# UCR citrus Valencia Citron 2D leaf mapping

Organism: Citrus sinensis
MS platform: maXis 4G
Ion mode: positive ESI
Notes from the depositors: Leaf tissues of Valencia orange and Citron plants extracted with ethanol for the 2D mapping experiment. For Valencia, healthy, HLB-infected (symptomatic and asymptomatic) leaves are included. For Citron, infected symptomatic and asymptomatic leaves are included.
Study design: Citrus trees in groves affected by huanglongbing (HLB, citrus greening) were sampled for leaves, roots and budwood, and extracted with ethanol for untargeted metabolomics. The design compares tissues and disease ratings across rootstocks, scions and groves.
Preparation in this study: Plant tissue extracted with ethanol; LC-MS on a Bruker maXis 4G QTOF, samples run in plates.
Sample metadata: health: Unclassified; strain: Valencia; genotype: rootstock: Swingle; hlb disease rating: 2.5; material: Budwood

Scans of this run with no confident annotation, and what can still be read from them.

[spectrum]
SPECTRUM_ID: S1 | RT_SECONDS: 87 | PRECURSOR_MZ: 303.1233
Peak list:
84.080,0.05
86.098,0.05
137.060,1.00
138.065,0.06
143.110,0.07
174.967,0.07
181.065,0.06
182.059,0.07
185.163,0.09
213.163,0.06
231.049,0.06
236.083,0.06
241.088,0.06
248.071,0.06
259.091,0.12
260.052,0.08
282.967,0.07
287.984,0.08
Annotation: Best ion formula, uncertain: C17H19O5+. (p = 0.60).
Annotated peaks: 241.088: C15H13O3+ (loss of C2H6O2) | 181.065: C13H9O+ | 137.060: C8H9O2+

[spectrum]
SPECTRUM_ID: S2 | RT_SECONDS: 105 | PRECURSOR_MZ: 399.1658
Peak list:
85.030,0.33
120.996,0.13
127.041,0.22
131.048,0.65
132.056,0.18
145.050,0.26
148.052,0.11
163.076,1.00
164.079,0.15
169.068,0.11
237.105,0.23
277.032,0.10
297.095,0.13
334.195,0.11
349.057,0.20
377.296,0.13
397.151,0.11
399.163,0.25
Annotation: Fragments with one fitting formula: 85.030 C4H5O2+. No confident formula. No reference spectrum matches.

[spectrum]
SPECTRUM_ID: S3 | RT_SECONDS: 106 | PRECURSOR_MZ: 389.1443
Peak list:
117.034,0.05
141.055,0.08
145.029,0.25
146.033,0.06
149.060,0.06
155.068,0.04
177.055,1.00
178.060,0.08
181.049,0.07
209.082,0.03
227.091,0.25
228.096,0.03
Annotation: Best ion formula, uncertain: C15H26NaO10+. This ion alone may not settle the call. (p = 0.60).
Annotated peaks: 227.091: C11H15O5+ | 177.055: C10H9O3+ | 155.068: C6H12NaO3+ | 149.060: C9H9O2+ | 145.029: C9H5O2+ | 141.055: C7H9O3+ | 117.034: C8H5O+
